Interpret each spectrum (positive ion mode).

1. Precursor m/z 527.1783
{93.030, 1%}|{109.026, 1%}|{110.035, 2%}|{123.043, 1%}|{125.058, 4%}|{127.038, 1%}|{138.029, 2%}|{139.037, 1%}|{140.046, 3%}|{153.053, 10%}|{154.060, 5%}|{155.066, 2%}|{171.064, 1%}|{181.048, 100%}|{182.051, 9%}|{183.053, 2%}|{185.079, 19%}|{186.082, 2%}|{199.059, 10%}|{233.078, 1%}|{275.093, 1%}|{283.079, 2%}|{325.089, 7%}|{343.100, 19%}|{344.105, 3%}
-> [M+H]+ of C24H30O13; a weak lead is COc1cc(C(=O)OCC2OC(Oc3cc(OC)c(OC)c(OC)c3)C(O)C(O)C2O)cc(OC)c1O or something close to it. Retention 3.2 min.
Peak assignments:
343.100 = C15H19O9+
325.089 = C15H17O8+
199.059 = C9H11O5+
185.079 = C9H13O4+
181.048 = C9H9O4+
153.053 = C8H9O3+
Possible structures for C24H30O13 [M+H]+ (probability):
0.12 COc1cc(C(=O)OCC2OC(Oc3cc(OC)c(OC)c(OC)c3)C(O)C(O)C2O)cc(OC)c1O
0.04 COc1cc(OC)c(OC2OC(COC(=O)c3cc(OC)c(O)c(OC)c3)C(O)C(O)C2O)c(OC)c1 (in silico)
0.84 something else

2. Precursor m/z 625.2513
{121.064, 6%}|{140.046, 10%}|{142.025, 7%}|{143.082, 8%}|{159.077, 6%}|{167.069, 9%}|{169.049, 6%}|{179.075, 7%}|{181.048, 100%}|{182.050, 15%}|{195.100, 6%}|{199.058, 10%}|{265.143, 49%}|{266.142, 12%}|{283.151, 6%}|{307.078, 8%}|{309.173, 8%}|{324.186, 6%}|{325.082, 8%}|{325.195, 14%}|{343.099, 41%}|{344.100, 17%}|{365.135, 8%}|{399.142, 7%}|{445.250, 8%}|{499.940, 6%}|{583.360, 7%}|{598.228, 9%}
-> Ion C30H41O14+, likely [M+H]+ of C30H40O14; structure open. A better scan would help confirm this. Retention 3.3 min.
Peak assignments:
399.142 = C22H23O7+
343.099 = C15H19O9+
325.082 = C22H13O3+
307.078 = C15H15O7+
283.151 = C15H23O5+
265.143 = C15H21O4+
199.058 = C9H11O5+
195.100 = C11H15O3+
181.048 = C9H9O4+
169.049 = C8H9O4+
167.069 = C9H11O3+
121.064 = C8H9O+
Possible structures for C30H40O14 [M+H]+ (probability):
0.21 COc1cc(C(=O)OCC2OC(OC3CC4(C)COC(C)(C3)C4(O)C=CC(C)=CC(=O)O)C(O)C(O)C2O)cc(OC)c1O
0.79 something else

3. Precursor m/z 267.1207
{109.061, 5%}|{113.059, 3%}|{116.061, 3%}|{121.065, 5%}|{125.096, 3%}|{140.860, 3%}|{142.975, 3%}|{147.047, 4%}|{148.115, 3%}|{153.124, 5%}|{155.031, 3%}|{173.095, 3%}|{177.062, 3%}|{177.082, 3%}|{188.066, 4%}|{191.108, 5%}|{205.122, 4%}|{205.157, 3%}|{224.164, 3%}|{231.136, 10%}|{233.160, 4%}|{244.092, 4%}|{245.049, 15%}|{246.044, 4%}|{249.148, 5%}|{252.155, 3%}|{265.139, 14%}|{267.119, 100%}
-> Best ion formula, uncertain: C14H19O5+. A better scan would help confirm this. Retention 3.3 min.

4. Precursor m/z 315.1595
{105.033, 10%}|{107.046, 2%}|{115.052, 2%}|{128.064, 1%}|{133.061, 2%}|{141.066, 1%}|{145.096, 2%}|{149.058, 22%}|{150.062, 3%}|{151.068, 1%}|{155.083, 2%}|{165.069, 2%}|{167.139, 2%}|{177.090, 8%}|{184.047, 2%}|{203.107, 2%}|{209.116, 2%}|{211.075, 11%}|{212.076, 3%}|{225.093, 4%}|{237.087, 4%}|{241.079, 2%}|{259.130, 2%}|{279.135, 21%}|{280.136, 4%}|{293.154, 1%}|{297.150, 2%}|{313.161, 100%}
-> Ion C19H23O4+, likely [M+H]+ of C19H22O4; structure open. Some main peaks are unassigned, so the spectrum may be mixed. Retention 3.4 min.

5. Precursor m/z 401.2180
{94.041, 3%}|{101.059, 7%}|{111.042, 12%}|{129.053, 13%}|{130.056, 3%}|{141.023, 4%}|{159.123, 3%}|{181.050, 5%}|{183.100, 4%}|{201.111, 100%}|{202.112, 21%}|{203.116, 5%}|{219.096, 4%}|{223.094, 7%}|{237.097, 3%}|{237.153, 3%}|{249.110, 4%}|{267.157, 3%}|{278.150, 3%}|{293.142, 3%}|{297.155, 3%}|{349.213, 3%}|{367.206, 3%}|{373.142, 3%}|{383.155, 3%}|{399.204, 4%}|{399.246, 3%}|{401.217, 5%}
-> Best ion formula, uncertain: C20H33O8+. Retention 3.4 min.
Peak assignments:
401.217 = C20H33O8+ (precursor)
223.094 = C12H15O4+
201.111 = C10H17O4+
183.100 = C10H15O3+
181.050 = C9H9O4+
129.053 = C6H9O3+
111.042 = C6H7O2+
101.059 = C5H9O2+

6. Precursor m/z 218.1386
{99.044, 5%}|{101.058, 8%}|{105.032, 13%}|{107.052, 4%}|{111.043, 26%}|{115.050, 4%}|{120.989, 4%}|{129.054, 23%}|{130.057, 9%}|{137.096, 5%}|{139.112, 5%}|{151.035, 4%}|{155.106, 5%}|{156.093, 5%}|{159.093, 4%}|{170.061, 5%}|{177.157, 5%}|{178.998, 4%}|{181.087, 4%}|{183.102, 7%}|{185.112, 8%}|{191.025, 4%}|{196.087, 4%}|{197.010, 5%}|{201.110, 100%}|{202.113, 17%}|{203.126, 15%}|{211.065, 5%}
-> Ion C10H20NO4+, likely [M+NH4]+ of C10H16O4; structure open. Retention 3.5 min.
Peak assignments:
201.110 = C10H17O4+ (NH3 lost)
183.102 = C10H15O3+ (H2O + NH3 lost)
155.106 = C9H15O2+ (CH5NO2 lost)
139.112 = C9H15O+ (CH5NO3 lost)
137.096 = C9H13O+ (CH7NO3 lost)
129.054 = C6H9O3+ (C4H11NO lost)
111.043 = C6H7O2+
105.032 = C7H5O+
101.058 = C5H9O2+
99.044 = C5H7O2+
Possible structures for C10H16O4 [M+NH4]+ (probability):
0.16 1,6-dioxacyclododecane-7,12-dione, O=C1CCCCC(=O)OCCCCO1
0.14 2,2-dimethyl-1,4-dioxecane-5,10-dione, CC1(C)COC(=O)CCCCC(=O)O1
0.11 2,3-dimethyl-1,4-dioxecane-5,10-dione, CC1OC(=O)CCCCC(=O)OC1C
0.59 something else

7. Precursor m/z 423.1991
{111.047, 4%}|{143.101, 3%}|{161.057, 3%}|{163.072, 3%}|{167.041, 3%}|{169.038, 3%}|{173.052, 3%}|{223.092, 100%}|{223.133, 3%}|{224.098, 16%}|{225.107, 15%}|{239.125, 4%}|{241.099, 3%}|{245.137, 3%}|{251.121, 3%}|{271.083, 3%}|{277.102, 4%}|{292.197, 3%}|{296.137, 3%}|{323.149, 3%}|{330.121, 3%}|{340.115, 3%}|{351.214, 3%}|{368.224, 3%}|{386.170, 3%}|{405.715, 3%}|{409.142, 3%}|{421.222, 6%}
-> Best ion formula, uncertain: C20H32NaO8+. A better scan would help confirm this. Retention 3.5 min.
Peak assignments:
277.102 = C13H18NaO5+
225.107 = C10H18NaO4+
223.092 = C10H16NaO4+

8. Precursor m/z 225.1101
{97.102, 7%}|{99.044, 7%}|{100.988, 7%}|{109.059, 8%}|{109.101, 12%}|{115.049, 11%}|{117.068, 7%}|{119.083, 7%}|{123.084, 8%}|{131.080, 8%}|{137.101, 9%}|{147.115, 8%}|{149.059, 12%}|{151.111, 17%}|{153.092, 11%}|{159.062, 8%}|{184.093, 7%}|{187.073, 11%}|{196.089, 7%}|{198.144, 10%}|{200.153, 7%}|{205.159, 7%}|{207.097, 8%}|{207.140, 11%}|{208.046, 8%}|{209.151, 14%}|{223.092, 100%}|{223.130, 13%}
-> Best ion formula, uncertain: C10H18NaO4+. This ion alone may not settle the call. Retention 3.5 min.

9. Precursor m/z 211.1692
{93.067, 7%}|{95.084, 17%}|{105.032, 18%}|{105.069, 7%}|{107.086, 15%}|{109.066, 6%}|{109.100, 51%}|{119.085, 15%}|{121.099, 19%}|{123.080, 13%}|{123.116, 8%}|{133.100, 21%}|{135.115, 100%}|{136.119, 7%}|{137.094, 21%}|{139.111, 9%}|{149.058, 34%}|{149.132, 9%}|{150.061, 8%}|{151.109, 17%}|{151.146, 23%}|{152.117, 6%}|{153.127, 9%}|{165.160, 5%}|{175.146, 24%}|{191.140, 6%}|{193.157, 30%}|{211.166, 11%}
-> Ion C13H23O2+, likely [M+H]+ of C13H22O2; structure open. Retention 3.5 min.
Peak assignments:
211.166 = C13H23O2+ (precursor)
193.157 = C13H21O+ (H2O lost)
175.146 = C13H19+ (2 H2O lost)
153.127 = C10H17O+ (C3H6O lost)
151.146 = C11H19+ (C2H4O2 lost)
151.109 = C10H15O+ (C3H8O lost)
149.132 = C11H17+ (C2H6O2 lost)
139.111 = C9H15O+ (C4H8O lost)
137.094 = C9H13O+ (C4H10O lost)
135.115 = C10H15+ (C3H8O2 lost)
133.100 = C10H13+ (C3H10O2 lost)
123.116 = C9H15+ (C4H8O2 lost)
123.080 = C8H11O+ (C5H12O lost)
121.099 = C9H13+ (C4H10O2 lost)
109.100 = C8H13+
109.066 = C7H9O+
107.086 = C8H11+
105.069 = C8H9+
95.084 = C7H11+

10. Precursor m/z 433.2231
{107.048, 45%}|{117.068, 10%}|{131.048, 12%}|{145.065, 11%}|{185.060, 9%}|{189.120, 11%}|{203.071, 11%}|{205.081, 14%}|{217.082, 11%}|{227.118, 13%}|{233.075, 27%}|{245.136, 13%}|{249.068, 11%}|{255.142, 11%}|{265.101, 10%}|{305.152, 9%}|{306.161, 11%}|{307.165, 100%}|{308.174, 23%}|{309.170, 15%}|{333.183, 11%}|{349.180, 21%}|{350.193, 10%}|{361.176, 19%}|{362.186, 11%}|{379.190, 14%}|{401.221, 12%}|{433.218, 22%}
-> Ion C24H33O7+, likely [M+H]+ of C24H32O7; structure open. A better scan would help confirm this. Retention 3.6 min.
Peak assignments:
433.218 = C24H33O7+ (precursor)
379.190 = C24H27O4+ (3 H2O lost)
361.176 = C24H25O3+ (H8O4 lost)
349.180 = C23H25O3+ (CH8O4 lost)
333.183 = C23H25O2+
307.165 = C21H23O2+
305.152 = C21H21O2+
255.142 = C10H23O7+
245.136 = C12H21O5+
203.071 = C12H11O3+
185.060 = C12H9O2+
145.065 = C10H9O+
131.048 = C9H7O+
117.068 = C9H9+
107.048 = C7H7O+

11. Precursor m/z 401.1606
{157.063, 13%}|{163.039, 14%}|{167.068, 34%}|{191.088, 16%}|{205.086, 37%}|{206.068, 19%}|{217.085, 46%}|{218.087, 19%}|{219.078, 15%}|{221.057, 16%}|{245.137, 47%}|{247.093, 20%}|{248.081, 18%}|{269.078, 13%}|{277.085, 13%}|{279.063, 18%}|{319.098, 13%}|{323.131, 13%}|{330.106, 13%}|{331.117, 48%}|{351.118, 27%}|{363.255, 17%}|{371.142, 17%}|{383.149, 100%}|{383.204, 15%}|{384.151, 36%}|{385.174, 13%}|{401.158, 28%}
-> [M+H-H2O]+ of C22H26O8; a weak lead is syringaresinol, COc1cc(C2OCC3C(c4cc(OC)c(O)c(OC)c4)OCC23)cc(OC)c1O or something close to it. Retention 3.6 min.
Peak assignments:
401.158 = C22H25O7+ (precursor)
383.149 = C22H23O6+ (H2O lost)
371.142 = C21H23O6+ (CH2O lost)
351.118 = C21H19O5+ (CH6O2 lost)
331.117 = C18H19O6+ (C4H6O lost)
319.098 = C20H15O4+ (C2H10O3 lost)
269.078 = C16H13O4+
247.093 = C14H15O4+
221.057 = C15H9O2+
219.078 = C16H11O+
217.085 = C13H13O3+
205.086 = C12H13O3+
191.088 = C8H15O5+
167.068 = C9H11O3+
163.039 = C9H7O3+
157.063 = C11H9O+
Possible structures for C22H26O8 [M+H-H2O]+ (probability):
0.34 syringaresinol, COc1cc(C2OCC3C(c4cc(OC)c(O)c(OC)c4)OCC23)cc(OC)c1O
0.66 something else

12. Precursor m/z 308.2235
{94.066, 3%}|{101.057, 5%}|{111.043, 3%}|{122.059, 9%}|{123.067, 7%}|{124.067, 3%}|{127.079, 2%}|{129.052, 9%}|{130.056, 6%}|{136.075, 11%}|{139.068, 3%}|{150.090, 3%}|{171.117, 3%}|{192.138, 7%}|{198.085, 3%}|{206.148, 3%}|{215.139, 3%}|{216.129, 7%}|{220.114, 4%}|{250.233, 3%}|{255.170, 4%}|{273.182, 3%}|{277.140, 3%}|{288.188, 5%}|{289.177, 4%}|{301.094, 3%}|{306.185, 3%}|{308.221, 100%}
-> Best ion formula, uncertain: C18H30NO3+. A better scan would help confirm this. Retention 3.6 min.

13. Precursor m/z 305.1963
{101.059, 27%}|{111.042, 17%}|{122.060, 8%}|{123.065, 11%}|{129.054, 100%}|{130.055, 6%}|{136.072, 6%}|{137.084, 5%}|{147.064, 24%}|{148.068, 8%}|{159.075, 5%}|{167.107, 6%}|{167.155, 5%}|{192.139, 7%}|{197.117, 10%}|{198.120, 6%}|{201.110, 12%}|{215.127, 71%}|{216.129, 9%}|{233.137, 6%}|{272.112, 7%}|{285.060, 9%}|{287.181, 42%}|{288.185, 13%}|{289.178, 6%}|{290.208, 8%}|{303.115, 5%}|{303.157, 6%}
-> Ion C15H29O6+, likely [M+H]+ of C15H28O6; structure open. Retention 3.6 min.
Peak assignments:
287.181 = C15H27O5+ (H2O lost)
233.137 = C11H21O5+ (C4H8O lost)
215.127 = C11H19O4+ (C4H10O2 lost)
201.110 = C10H17O4+
167.107 = C10H15O2+
147.064 = C6H11O4+
129.054 = C6H9O3+
123.065 = C4H11O4+
111.042 = C6H7O2+
101.059 = C5H9O2+

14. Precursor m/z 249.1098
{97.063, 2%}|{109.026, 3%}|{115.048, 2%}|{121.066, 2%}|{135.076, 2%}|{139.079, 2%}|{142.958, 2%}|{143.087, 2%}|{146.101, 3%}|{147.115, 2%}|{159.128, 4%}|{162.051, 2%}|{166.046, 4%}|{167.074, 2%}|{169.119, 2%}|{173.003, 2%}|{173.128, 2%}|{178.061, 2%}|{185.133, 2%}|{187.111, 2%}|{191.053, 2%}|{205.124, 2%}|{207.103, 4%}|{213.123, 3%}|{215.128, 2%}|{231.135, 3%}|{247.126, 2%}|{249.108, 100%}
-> The ion is C12H18NaO4+. This ion alone may not settle the call. Retention 3.6 min.

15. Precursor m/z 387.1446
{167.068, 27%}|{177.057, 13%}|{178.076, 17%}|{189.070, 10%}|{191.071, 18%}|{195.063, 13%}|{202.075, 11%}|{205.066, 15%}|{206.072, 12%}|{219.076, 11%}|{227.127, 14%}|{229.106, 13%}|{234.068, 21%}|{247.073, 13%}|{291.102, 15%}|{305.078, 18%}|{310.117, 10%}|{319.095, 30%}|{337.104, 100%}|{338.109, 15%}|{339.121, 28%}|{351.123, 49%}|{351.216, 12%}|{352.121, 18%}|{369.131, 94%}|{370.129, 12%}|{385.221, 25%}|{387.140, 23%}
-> Ion C21H23O7+, likely [M+H]+ of C21H22O7; structure open. Retention 3.6 min.
Peak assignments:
387.140 = C21H23O7+ (precursor)
369.131 = C21H21O6+ (H2O lost)
351.123 = C21H19O5+ (2 H2O lost)
339.121 = C20H19O5+ (CH4O2 lost)
337.104 = C20H17O5+ (CH6O2 lost)
319.095 = C20H15O4+ (CH8O3 lost)
305.078 = C19H13O4+ (C2H10O3 lost)
291.102 = C19H15O3+ (C2H8O4 lost)
229.106 = C11H17O5+
205.066 = C15H9O+
195.063 = C10H11O4+
191.071 = C11H11O3+
189.070 = C15H9+
167.068 = C9H11O3+
Possible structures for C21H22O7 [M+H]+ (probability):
0.35 COc1cc(C2Oc3c(OC)cc(C=CC=O)cc3C2CO)cc(OC)c1O
0.65 something else

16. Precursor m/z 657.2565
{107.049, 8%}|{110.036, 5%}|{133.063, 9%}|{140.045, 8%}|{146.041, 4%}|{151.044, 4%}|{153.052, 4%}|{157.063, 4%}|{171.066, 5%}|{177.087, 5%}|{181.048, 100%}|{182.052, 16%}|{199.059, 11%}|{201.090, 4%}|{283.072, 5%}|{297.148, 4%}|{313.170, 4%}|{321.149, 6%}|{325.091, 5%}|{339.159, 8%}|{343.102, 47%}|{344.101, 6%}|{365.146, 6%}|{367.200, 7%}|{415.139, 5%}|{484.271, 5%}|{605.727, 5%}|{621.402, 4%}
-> Best ion formula, uncertain: C34H41O13+. A better scan would help confirm this. Retention 3.7 min.
Peak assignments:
367.200 = C27H27O+
365.146 = C15H25O10+
343.102 = C15H19O9+
325.091 = C15H17O8+
297.148 = C19H21O3+
283.072 = C20H11O2+
201.090 = C13H13O2+
199.059 = C9H11O5+
181.048 = C9H9O4+
171.066 = C8H11O4+
153.052 = C8H9O3+
133.063 = C9H9O+
107.049 = C7H7O+

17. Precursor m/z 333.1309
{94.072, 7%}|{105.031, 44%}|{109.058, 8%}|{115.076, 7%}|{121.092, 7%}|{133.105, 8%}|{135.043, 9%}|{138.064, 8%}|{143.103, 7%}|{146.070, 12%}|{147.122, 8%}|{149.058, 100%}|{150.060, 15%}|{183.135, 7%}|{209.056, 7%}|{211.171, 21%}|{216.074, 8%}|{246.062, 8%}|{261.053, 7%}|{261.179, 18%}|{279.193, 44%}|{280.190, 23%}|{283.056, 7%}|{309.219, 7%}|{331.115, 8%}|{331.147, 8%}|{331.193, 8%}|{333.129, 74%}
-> Best ion formula, uncertain: C18H21O6+. This ion alone may not settle the call. Retention 3.7 min.
Peak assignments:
333.129 = C18H21O6+ (precursor)
149.058 = C9H9O2+
135.043 = C8H7O2+
115.076 = C6H11O2+
105.031 = C7H5O+

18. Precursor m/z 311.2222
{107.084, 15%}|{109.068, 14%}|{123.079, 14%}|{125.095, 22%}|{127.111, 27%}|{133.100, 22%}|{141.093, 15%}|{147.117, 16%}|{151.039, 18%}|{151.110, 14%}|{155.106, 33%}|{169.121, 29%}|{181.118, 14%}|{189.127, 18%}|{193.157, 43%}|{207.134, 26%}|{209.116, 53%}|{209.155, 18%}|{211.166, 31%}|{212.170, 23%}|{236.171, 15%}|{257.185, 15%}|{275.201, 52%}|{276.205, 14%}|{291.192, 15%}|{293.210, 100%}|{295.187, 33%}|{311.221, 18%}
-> Best ion formula, uncertain: C18H31O4+. Retention 3.7 min.
Peak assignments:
311.221 = C18H31O4+ (precursor)
295.187 = C17H27O4+ (CH4 lost)
293.210 = C18H29O3+ (H2O lost)
275.201 = C18H27O2+ (2 H2O lost)
211.166 = C13H23O2+
209.116 = C12H17O3+
193.157 = C13H21O+
169.121 = C10H17O2+
155.106 = C9H15O2+
151.110 = C10H15O+
151.039 = C8H7O3+
147.117 = C11H15+
133.100 = C10H13+
127.111 = C8H15O+
125.095 = C8H13O+
123.079 = C8H11O+
107.084 = C8H11+

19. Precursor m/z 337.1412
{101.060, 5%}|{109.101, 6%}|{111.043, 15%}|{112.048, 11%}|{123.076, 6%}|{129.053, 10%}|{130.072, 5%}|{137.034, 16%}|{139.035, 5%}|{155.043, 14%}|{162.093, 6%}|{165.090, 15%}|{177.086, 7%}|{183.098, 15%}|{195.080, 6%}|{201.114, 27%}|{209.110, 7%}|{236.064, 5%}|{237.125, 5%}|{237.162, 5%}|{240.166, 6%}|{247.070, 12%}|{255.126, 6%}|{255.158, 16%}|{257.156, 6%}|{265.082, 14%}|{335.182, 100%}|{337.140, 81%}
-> Best ion formula, uncertain: C19H22NaO4+. This ion alone may not settle the call. Retention 3.7 min.

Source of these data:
Species: Homo sapiens
Instrument: maXis
Preparation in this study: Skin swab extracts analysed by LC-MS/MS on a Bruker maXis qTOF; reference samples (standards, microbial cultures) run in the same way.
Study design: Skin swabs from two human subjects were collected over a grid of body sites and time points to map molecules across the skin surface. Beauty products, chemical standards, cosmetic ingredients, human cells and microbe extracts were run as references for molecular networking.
Material: skin swab
Title: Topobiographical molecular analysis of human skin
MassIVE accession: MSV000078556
